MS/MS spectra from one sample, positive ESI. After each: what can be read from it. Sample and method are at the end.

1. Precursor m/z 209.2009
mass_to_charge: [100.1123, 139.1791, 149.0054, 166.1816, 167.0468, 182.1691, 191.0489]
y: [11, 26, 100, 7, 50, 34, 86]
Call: The ion is C13H25N2+. This scan alone may not settle the call. Much of the strong signal is not assigned to this ion. RT 1518 s.

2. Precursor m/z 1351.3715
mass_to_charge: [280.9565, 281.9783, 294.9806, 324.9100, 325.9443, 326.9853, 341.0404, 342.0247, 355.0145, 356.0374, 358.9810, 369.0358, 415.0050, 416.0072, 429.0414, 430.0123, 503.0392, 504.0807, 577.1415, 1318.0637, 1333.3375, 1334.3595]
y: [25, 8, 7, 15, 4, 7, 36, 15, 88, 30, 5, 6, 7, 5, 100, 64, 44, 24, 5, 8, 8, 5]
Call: Likely siloxane background ion. This scan alone may not settle the call. Estimated probability 0.93. RT 1584 s.

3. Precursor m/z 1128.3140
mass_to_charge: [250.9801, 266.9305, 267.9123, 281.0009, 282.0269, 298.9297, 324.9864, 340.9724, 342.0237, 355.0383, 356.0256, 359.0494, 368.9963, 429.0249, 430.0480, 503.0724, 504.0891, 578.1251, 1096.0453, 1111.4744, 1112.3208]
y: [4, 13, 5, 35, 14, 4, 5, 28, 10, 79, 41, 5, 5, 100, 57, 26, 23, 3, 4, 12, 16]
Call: Likely siloxane background ion. This scan alone may not settle the call. Estimated probability 0.93. RT 1527 s.

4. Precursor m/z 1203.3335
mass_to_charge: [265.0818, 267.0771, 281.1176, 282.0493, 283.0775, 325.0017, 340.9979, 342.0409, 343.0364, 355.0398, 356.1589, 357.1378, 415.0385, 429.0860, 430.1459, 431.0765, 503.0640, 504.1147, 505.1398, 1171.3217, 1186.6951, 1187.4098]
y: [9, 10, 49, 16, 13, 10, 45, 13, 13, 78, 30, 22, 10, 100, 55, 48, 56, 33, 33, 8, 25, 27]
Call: Likely siloxane background ion. This scan alone may not settle the call. Estimated probability 0.93. RT 1547 s.

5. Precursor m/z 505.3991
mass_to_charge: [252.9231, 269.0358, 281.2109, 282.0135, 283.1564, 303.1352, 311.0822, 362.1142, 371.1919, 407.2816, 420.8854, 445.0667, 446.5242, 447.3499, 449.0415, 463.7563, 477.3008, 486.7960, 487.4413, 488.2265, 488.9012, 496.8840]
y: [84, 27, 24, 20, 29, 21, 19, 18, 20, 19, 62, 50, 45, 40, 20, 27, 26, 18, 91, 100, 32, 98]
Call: Likely siloxane background ion. This scan alone may not settle the call. Estimated probability 0.93. RT 1515 s.

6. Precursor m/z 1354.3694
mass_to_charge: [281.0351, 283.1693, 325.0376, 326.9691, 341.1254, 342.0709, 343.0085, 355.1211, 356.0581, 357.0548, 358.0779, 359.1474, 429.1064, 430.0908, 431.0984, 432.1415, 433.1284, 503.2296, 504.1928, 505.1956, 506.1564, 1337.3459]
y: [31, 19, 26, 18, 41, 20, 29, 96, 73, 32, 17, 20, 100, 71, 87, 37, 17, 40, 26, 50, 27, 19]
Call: Likely siloxane background ion. This scan alone may not settle the call. Estimated probability 0.93. RT 1586 s.

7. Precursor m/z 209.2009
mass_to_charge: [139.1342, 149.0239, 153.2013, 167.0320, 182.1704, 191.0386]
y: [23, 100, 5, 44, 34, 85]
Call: The ion is C13H25N2+. This scan alone may not settle the call. Much of the strong signal is not assigned to this ion. RT 1558 s.

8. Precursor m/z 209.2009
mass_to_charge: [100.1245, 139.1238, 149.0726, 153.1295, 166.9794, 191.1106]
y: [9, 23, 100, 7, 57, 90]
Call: The ion is C13H25N2+. This scan alone may not settle the call. Much of the strong signal is not assigned to this ion. RT 1594 s.

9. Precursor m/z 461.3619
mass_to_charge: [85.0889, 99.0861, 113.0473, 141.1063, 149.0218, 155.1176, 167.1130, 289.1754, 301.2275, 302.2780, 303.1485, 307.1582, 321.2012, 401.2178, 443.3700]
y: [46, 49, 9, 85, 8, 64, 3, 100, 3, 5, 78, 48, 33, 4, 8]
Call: The ion is C29H49O4+. This scan alone may not settle the call. Much of the strong signal is not assigned to this ion. RT 1519 s.

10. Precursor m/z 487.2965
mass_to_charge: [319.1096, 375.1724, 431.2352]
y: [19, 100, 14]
assignment: ["C17H20O4P+", "C21H28O4P+", "C25H36O4P+ (C4H8 lost)"]
Call: Tentatively CC(C)(C)c1cc2c(c(C(C)(C)C)c1)OP(=O)(O)Oc1c(cc(C(C)(C)C)cc1C(C)(C)C)C2 (C29H43O4P, [M+H]+). Estimated probability 0.54. RT 1632 s.
Structure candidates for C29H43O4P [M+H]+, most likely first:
- CC(C)(C)c1cc2c(c(C(C)(C)C)c1)OP(=O)(O)Oc1c(cc(C(C)(C)C)cc1C(C)(C)C)C2 54%
- CC(C)(C)c1ccc2c(C(C)(C)C)c1Cc1c(C(C)(C)C)ccc(c1C(C)(C)C)OP(=O)(O)O2 4%
- COP1(=O)Oc2c(cc(C(C)(C)C)cc2C(C)(C)C)-c2cc(C(C)(C)C)cc(C(C)(C)C)c2O1 4%
- CC(C)(C)c1cc2c(c(C(C)(C)C)c1)Cc1c(cc(C(C)(C)C)cc1C(C)(C)C)OP(=O)(O)O2 4%
- other 34%

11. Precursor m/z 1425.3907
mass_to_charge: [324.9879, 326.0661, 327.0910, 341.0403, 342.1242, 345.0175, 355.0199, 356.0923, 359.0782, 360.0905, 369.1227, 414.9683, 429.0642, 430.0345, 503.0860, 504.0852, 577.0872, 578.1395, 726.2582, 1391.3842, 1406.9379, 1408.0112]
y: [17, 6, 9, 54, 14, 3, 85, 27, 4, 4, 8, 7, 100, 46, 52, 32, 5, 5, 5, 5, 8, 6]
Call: Likely siloxane background ion. This scan alone may not settle the call. Estimated probability 0.93. RT 1599 s.

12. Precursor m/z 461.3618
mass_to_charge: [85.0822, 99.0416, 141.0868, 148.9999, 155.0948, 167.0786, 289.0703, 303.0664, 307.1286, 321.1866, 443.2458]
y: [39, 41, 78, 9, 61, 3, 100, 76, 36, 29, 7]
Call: Ion formula probably C29H49O4+. This scan alone may not settle the call. Much of the strong signal is not assigned to this ion. RT 1609 s.

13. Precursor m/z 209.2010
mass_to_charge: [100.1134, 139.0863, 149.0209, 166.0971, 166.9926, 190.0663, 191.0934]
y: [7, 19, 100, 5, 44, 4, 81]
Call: The ion is C13H25N2+. This scan alone may not settle the call. Much of the strong signal is not assigned to this ion. RT 1624 s.

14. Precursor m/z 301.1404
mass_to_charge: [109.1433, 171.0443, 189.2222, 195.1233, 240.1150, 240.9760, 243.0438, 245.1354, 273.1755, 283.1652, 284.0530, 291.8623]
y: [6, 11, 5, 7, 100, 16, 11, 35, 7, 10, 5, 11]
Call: The ion is C16H22NaO4+. Another ion of the same compound would help confirm this. RT 1588 s.

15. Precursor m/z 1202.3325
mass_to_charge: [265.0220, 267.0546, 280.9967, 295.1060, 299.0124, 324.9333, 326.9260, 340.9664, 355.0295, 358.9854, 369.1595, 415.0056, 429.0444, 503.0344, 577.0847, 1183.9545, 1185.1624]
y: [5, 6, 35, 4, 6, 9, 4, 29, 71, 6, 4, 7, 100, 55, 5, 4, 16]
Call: Likely siloxane background ion. This scan alone may not settle the call. Estimated probability 0.93. RT 1548 s.

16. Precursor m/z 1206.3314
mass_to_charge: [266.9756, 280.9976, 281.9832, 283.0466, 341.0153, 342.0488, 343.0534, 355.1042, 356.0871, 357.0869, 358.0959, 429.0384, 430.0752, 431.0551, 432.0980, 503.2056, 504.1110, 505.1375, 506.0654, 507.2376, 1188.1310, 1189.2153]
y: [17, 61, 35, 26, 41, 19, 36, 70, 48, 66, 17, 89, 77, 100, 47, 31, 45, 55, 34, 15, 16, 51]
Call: Likely siloxane background ion. This scan alone may not settle the call. Estimated probability 0.93. RT 1550 s.

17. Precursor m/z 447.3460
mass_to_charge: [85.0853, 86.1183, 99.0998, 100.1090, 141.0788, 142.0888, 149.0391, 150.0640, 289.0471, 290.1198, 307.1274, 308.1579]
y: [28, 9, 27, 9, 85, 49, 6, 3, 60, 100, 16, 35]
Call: Ion formula probably C28H47O4+. This scan alone may not settle the call. Much of the strong signal is not assigned to this ion. RT 1564 s.

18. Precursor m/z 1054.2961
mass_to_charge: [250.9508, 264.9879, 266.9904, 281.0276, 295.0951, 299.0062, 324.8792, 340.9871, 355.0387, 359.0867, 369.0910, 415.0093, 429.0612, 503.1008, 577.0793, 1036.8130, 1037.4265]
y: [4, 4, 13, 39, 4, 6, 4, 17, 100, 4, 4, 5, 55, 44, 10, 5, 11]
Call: Likely siloxane background ion. This scan alone may not settle the call. Estimated probability 0.93. RT 1503 s.

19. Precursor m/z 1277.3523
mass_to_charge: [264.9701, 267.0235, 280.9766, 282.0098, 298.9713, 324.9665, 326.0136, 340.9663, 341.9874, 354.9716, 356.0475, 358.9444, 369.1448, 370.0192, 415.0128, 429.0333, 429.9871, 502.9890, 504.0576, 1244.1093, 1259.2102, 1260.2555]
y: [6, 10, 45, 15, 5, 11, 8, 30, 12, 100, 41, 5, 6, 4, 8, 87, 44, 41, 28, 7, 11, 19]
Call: Likely siloxane background ion. This scan alone may not settle the call. Estimated probability 0.93. RT 1566 s.

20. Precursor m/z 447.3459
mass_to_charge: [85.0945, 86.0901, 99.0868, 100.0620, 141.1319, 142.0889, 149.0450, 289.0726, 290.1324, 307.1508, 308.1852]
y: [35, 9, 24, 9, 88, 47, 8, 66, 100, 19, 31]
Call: Ion formula probably C28H47O4+. This scan alone may not settle the call. Much of the strong signal is not assigned to this ion. RT 1534 s.

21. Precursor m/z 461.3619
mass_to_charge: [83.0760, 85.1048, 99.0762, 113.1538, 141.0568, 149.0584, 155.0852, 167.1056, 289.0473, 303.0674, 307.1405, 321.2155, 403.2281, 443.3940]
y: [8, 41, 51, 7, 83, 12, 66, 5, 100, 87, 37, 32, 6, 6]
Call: Ion formula probably C29H49O4+. This scan alone may not settle the call. Much of the strong signal is not assigned to this ion. RT 1559 s.

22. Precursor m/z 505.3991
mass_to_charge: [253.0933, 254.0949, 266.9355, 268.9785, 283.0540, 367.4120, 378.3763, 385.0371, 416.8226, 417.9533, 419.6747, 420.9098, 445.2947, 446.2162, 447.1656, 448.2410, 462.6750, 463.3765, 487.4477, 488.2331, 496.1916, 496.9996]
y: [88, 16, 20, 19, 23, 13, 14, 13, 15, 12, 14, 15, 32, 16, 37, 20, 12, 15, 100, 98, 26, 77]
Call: Ion formula probably C30H53N2O4+. This scan alone may not settle the call. Much of the strong signal is not assigned to this ion. RT 1594 s.

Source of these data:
Source: Homo sapiens
Mass spectrometer: LTQ Velos ETD
Sample: clinical group: reference population (no known metabolic disease); method: lipidomics LC-MS/MS positive mode; material: cerebrospinal fluid
Data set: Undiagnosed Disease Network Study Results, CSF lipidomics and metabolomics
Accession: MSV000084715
